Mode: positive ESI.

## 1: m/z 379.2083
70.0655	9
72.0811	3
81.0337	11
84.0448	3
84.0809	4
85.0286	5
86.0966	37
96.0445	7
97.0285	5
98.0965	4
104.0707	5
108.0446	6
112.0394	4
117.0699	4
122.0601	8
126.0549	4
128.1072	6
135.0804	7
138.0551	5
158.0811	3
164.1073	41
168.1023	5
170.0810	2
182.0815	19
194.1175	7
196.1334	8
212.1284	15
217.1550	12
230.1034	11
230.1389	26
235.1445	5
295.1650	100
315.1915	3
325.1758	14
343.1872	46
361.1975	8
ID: Best ion formula, uncertain: C16H31N2O8+. Estimated probability 0.70. Retention 450 s.
Fragment ions: 361.1975: C16H29N2O7+; 343.1872: C16H27N2O6+; 325.1758: C16H25N2O5+; 295.1650: C15H23N2O4+; 235.1445: C13H19N2O2+; 230.1389: C11H20NO4+; 230.1034: C10H16NO5+; 217.1550: C10H21N2O3+; 212.1284: C11H18NO3+; 196.1334: C11H18NO2+; 194.1175: C11H16NO2+; 182.0815: C9H12NO3+; 168.1023: C9H14NO2+; 164.1073: C10H14NO+; 138.0551: C7H8NO2+; 135.0804: C9H11O+; 128.1072: C7H14NO+; 126.0549: C6H8NO2+; 122.0601: C7H8NO+; 108.0446: C6H6NO+; 104.0707: C4H10NO2+; 97.0285: C5H5O2+; 96.0445: C5H6NO+; 86.0966: C5H12N+; 85.0286: C4H5O2+; 81.0337: C5H5O+; 70.0655: C4H8N+

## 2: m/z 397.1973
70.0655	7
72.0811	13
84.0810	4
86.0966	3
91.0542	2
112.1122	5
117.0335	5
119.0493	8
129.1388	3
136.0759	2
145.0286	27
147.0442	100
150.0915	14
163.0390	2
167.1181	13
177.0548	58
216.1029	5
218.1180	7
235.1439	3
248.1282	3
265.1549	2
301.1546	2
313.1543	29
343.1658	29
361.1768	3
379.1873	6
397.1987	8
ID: Likely formula C19H28N2O7 ([M+H]+, ion C19H29N2O7+). Estimated probability 0.88. Retention 451 s.
Fragment ions: 397.1987: C19H29N2O7+ precursor; 379.1873: C19H27N2O6+; 343.1658: C19H23N2O4+; 313.1543: C18H21N2O3+; 218.1180: C13H16NO2+; 216.1029: C13H14NO2+; 177.0548: C10H9O3+; 167.1181: C9H15N2O+; 150.0915: C9H12NO+; 147.0442: C9H7O2+; 145.0286: C9H5O2+; 119.0493: C8H7O+; 117.0335: C8H5O+; 112.1122: C7H14N+; 72.0811: C4H10N+; 70.0655: C4H8N+
Chance of each structure for C19H28N2O7 [M+H]+: 17% O=C(C=Cc1ccc(O)cc1)NCCCCNCC(=O)C(O)C(O)C(O)CO (in silico); 83% something else

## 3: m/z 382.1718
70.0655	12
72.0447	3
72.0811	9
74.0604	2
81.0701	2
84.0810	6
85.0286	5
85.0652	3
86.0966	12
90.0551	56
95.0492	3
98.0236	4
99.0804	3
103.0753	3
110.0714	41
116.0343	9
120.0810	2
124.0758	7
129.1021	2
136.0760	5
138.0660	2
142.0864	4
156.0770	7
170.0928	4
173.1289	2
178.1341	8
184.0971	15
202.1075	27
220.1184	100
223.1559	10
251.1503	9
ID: Tentatively CC(C)(COC1OC(CO)C(O)C(O)C1O)C(O)C(=O)NCCC(=O)O or a related isomer (C15H27NO10, [M+H]+). Class: Fatty Acyls. Estimated probability 0.56. Retention 452 s.
Fragment ions: 251.1503: C11H23O6+; 220.1184: C9H18NO5+; 202.1075: C9H16NO4+; 184.0971: C9H14NO3+; 136.0760: C8H10NO+; 124.0758: C7H10NO+; 116.0343: C4H6NO3+; 90.0551: C3H8NO2+; 86.0966: C5H12N+; 85.0286: C4H5O2+; 84.0810: C5H10N+; 72.0811: C4H10N+; 70.0655: C4H8N+

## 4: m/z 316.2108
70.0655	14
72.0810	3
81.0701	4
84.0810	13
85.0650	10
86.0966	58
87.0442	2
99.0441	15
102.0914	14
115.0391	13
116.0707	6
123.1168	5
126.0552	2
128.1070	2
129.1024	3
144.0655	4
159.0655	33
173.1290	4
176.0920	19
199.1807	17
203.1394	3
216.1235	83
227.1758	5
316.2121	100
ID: Tentatively COC(=O)CCC(=O)OCCN1C(C)(C)CC(O)CC1(C)C (C16H29NO5, [M+H]+). Estimated probability 0.56. Retention 452 s.
Fragment ions: 316.2121: C16H30NO5+ precursor; 216.1235: C10H18NO4+; 176.0920: C7H14NO4+; 159.0655: C7H11O4+; 144.0655: C6H10NO3+; 123.1168: C9H15+; 116.0707: C5H10NO2+; 115.0391: C5H7O3+; 102.0914: C5H12NO+; 99.0441: C5H7O2+; 86.0966: C5H12N+; 85.0650: C5H9O+; 84.0810: C5H10N+; 81.0701: C6H9+; 70.0655: C4H8N+
Chance of each structure for C16H29NO5 [M+H]+: 56% COC(=O)CCC(=O)OCCN1C(C)(C)CC(O)CC1(C)C; 4% C=C(CC(=O)OC)OOCCN1C(C)(C)CC(O)CC1(C)C; 40% something else

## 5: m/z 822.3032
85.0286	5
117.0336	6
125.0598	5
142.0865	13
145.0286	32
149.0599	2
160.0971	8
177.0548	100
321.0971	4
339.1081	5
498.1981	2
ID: Fragments with one fitting formula: 160.0971 C7H14NO3+, 142.0865 C7H12NO2+, 125.0598 C7H9O2+. Retention 452 s.

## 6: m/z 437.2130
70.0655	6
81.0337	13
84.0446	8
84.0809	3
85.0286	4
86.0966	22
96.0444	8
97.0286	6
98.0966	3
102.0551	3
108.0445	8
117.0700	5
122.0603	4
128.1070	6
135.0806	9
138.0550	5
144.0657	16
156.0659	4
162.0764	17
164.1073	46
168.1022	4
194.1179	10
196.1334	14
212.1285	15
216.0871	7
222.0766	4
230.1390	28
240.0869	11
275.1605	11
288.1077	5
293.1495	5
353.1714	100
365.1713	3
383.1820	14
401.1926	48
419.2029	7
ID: Likely formula C18H32N2O10 ([M+H]+, ion C18H33N2O10+). Class: Carboxylic acids and derivatives. Estimated probability 0.81. Retention 452 s.
Fragment ions: 419.2029: C18H31N2O9+; 401.1926: C18H29N2O8+; 383.1820: C18H27N2O7+; 353.1714: C17H25N2O6+; 293.1495: C15H21N2O4+; 288.1077: C12H18NO7+; 275.1605: C12H23N2O5+; 240.0869: C11H14NO5+; 230.1390: C11H20NO4+; 216.0871: C9H14NO5+; 212.1285: C11H18NO3+; 196.1334: C11H18NO2+; 194.1179: C11H16NO2+; 168.1022: C9H14NO2+; 164.1073: C10H14NO+; 162.0764: C6H12NO4+; 156.0659: C7H10NO3+; 144.0657: C6H10NO3+; 138.0550: C7H8NO2+; 135.0806: C9H11O+; 128.1070: C7H14NO+; 122.0603: C7H8NO+; 117.0700: C9H9+; 108.0445: C6H6NO+; 97.0286: C5H5O2+; 96.0444: C5H6NO+; 86.0966: C5H12N+; 85.0286: C4H5O2+; 84.0446: C4H6NO+; 81.0337: C5H5O+; 70.0655: C4H8N+

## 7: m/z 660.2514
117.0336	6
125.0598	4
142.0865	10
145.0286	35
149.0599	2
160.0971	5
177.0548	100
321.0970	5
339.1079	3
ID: Best ion formula, uncertain: C29H42NO16+. Estimated probability 0.84. Retention 452 s.
Fragment ions: 321.0970: C16H17O7+; 177.0548: C10H9O3+; 160.0971: C7H14NO3+; 145.0286: C9H5O2+; 142.0865: C7H12NO2+; 125.0598: C7H9O2+; 117.0336: C8H5O+

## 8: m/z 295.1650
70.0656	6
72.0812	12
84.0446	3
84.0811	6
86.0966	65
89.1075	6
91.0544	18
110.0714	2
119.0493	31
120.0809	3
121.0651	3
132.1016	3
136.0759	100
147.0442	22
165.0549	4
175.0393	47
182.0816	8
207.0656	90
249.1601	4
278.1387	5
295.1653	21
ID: Tentatively Sinapoylputrescine, COc1cc(C=CC(=O)NCCCCN)cc(OC)c1O (C15H22N2O4, [M+H]+). Estimated probability 0.64. Retention 454 s.
Fragment ions: 295.1653: C15H23N2O4+ precursor; 278.1387: C15H20NO4+; 207.0656: C11H11O4+; 182.0816: C9H12NO3+; 147.0442: C9H7O2+; 136.0759: C8H10NO+; 119.0493: C8H7O+; 91.0544: C7H7+; 89.1075: C4H13N2+; 86.0966: C5H12N+; 84.0811: C5H10N+; 72.0812: C4H10N+; 70.0656: C4H8N+
Chance of each structure for C15H22N2O4 [M+H]+: 64% Sinapoylputrescine, COc1cc(C=CC(=O)NCCCCN)cc(OC)c1O; 36% something else

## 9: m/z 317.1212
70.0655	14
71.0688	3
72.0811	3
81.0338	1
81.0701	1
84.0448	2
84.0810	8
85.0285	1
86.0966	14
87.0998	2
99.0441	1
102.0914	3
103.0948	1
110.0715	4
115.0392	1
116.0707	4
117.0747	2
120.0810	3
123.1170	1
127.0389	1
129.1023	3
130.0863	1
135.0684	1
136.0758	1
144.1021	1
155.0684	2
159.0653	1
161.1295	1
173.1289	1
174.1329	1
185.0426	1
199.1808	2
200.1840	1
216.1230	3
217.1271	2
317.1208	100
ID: Neutral losses: C6H10O5 to 155.0684. Fragments with one fitting formula: 144.1021 C7H14NO2+, 136.0758 C8H10NO+, 129.1023 C6H13N2O+, 123.1170 C9H15+, 120.0810 C8H10N+, 116.0707 C5H10NO2+, 115.0392 C5H7O3+, 110.0715 C5H8N3+, 102.0914 C5H12NO+, 99.0441 C5H7O2+, 86.0966 C5H12N+, 85.0285 C4H5O2+, 84.0810 C5H10N+, 84.0448 C4H6NO+, 81.0701 C6H9+, 81.0338 C5H5O+, 72.0811 C4H10N+, 70.0655 C4H8N+. Commonly read as 120.0810 (phenylalanine immonium), 110.0715 (histidine immonium), 86.0966 (leucine or isoleucine immonium), though other structures fit. Retention 455 s.

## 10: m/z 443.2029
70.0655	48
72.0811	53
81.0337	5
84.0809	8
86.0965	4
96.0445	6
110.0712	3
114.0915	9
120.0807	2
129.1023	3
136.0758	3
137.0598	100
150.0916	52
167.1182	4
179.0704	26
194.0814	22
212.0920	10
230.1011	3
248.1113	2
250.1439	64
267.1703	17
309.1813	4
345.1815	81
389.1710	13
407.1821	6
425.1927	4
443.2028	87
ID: Best ion formula, uncertain: C20H31N2O9+. Estimated probability 0.80. Retention 456 s.
Fragment ions: 443.2028: C20H31N2O9+ precursor; 425.1927: C20H29N2O8+; 407.1821: C20H27N2O7+; 389.1710: C20H25N2O6+; 345.1815: C19H25N2O4+; 267.1703: C14H23N2O3+; 250.1439: C14H20NO3+; 212.0920: C10H14NO4+; 194.0814: C10H12NO3+; 179.0704: C10H11O3+; 150.0916: C9H12NO+; 137.0598: C8H9O2+; 114.0915: C6H12NO+; 96.0445: C5H6NO+; 86.0965: C5H12N+; 84.0809: C5H10N+; 81.0337: C5H5O+; 72.0811: C4H10N+; 70.0655: C4H8N+

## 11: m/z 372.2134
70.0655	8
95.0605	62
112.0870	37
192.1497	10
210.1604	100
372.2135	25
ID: Likely formula C17H29N3O6 ([M+H]+, ion C17H30N3O6+). Estimated probability 0.80. Retention 456 s.
Fragment ions: 372.2135: C17H30N3O6+ precursor; 210.1604: C11H20N3O+; 192.1497: C11H18N3+; 112.0870: C5H10N3+; 95.0605: C5H7N2+; 70.0655: C4H8N+
Chance of each structure for C17H29N3O6 [M+H]+: 13% CCCCCC(=O)NCCc1cncn1C1OC(CO)C(O)C(O)C1O (in silico); 87% something else

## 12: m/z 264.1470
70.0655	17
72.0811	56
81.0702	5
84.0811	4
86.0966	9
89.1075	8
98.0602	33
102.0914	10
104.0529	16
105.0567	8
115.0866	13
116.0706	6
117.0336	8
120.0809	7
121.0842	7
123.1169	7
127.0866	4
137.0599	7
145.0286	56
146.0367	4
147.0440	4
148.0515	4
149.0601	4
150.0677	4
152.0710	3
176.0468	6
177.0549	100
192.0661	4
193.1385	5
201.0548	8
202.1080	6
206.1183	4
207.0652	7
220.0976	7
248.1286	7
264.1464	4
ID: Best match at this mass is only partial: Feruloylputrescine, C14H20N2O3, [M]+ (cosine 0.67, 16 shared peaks). Fragments with one fitting formula: 123.1169 C9H15+, 120.0809 C8H10N+, 116.0706 C5H10NO2+, 115.0866 C5H11N2O+, 102.0914 C5H12NO+, 98.0602 C5H8NO+, 89.1075 C4H13N2+, 86.0966 C5H12N+, 81.0702 C6H9+, 72.0811 C4H10N+, 70.0655 C4H8N+. Commonly read as 70.0655 (proline immonium), though other structures fit. Retention 459 s.

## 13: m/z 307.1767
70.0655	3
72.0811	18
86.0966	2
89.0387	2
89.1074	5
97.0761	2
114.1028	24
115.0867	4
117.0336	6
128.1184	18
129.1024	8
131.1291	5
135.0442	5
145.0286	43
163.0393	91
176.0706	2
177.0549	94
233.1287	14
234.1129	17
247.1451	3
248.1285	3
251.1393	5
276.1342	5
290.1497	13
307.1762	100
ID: Likely Feruloyl agmatine, COc1cc(C=CC(=O)NCCCCNC(=N)N)ccc1O or a close isomer (C15H22N4O3, [M+H]+). Estimated probability 0.71. Retention 460 s.
Fragment ions: 307.1762: C15H23N4O3+ precursor; 290.1497: C15H20N3O3+; 276.1342: C14H18N3O3+; 251.1393: C13H19N2O3+; 234.1129: C13H16NO3+; 233.1287: C13H17N2O2+; 177.0549: C10H9O3+; 163.0393: C9H7O3+; 145.0286: C9H5O2+; 135.0442: C8H7O2+; 131.1291: C5H15N4+; 129.1024: C6H13N2O+; 128.1184: C6H14N3+; 117.0336: C8H5O+; 115.0867: C5H11N2O+; 114.1028: C5H12N3+; 89.1074: C4H13N2+; 72.0811: C4H10N+
Chance of each structure for C15H22N4O3 [M+H]+: 27% Feruloyl agmatine, COc1cc(C=CC(=O)NCCCCNC(=N)N)ccc1O; 73% something else

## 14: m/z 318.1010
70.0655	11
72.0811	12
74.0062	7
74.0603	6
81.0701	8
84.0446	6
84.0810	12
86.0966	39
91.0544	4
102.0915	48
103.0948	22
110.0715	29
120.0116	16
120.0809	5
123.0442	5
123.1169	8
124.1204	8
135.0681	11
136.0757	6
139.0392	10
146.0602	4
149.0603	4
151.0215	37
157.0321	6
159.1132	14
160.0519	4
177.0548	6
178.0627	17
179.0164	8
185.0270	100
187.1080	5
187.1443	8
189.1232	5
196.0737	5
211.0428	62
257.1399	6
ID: Formula candidates: C13H20NO6S+ 0.13. Fragments with one fitting formula: 139.0392 C7H7O3+, 136.0757 C8H10NO+, 123.1169 C9H15+, 123.0442 C7H7O2+, 120.0809 C8H10N+, 110.0715 C5H8N3+, 102.0915 C5H12NO+, 86.0966 C5H12N+, 84.0810 C5H10N+, 84.0446 C4H6NO+, 81.0701 C6H9+, 74.0603 C3H8NO+, 72.0811 C4H10N+, 70.0655 C4H8N+. Commonly read as 110.0715 (histidine immonium), 86.0966 (leucine or isoleucine immonium), though other structures fit. Retention 461 s.

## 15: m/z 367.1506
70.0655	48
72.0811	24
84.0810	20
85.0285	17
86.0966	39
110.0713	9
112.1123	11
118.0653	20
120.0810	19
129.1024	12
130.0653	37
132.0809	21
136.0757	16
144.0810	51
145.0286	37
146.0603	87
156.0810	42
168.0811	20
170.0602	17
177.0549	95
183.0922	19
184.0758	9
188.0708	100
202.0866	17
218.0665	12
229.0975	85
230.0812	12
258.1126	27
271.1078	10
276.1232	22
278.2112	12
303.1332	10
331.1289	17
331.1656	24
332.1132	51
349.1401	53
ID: Likely 1-beta-D-Glucopyranosyl-L-tryptophan, NC(Cc1cn(C2OC(CO)C(O)C(O)C2O)c2ccccc12)C(=O)O or a close isomer (C17H22N2O7, [M+H]+). Estimated probability 0.82. Retention 462 s.
Fragment ions: 349.1401: C17H21N2O6+; 332.1132: C17H18NO6+; 331.1289: C17H19N2O5+; 303.1332: C16H19N2O4+; 276.1232: C15H18NO4+; 271.1078: C15H15N2O3+; 258.1126: C15H16NO3+; 230.0812: C13H12NO3+; 229.0975: C13H13N2O2+; 218.0665: C8H12NO6+; 202.0866: C12H12NO2+; 188.0708: C11H10NO2+; 184.0758: C12H10NO+; 183.0922: C12H11N2+; 177.0549: C10H9O3+; 170.0602: C11H8NO+; 168.0811: C12H10N+; 156.0810: C11H10N+; 146.0603: C9H8NO+; 145.0286: C9H5O2+; 144.0810: C10H10N+; 136.0757: C8H10NO+; 132.0809: C9H10N+; 130.0653: C9H8N+; 129.1024: C6H13N2O+; 120.0810: C8H10N+; 118.0653: C8H8N+; 112.1123: C7H14N+; 86.0966: C5H12N+; 85.0285: C4H5O2+; 84.0810: C5H10N+; 72.0811: C4H10N+; 70.0655: C4H8N+
Chance of each structure for C17H22N2O7 [M+H]+: 30% Tryptophan 2-C-mannoside, NC(Cc1c(C2OC(CO)C(O)C(O)C2O)[nH]c2ccccc12)C(=O)O; 22% 1-beta-D-Glucopyranosyl-L-tryptophan, NC(Cc1cn(C2OC(CO)C(O)C(O)C2O)c2ccccc12)C(=O)O; 3% O=C(O)C1Cc2c([nH]c3ccccc23)C(C(O)C(O)C(O)C(O)CO)N1; 45% something else

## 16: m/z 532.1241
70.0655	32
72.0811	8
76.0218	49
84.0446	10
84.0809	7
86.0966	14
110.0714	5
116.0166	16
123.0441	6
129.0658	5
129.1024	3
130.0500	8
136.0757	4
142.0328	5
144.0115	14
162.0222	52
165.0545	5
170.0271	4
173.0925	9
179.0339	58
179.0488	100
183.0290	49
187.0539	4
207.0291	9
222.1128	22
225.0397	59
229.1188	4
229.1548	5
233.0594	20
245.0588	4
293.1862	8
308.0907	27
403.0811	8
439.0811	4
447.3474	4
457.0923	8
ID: Fragments with one fitting formula: 173.0925 C7H13N2O3+, 130.0500 C5H8NO3+, 123.0441 C7H7O2+, 86.0966 C5H12N+, 84.0809 C5H10N+, 84.0446 C4H6NO+, 72.0811 C4H10N+, 70.0655 C4H8N+. Commonly read as 70.0655 (proline immonium), though other structures fit. Retention 462 s.

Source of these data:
Species: Solanum lycopersicum
Mass spectrometer: Q Exactive
Study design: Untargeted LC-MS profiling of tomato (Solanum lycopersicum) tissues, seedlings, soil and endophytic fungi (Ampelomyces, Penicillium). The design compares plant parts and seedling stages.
Sample metadata: method: Scherzo column, positive ESI, Q Exactive; material: Core; extract: methanol-water (1:1)
Title: Tomato Endophyte Positive Mode
Keywords: Tomato, Endophyte
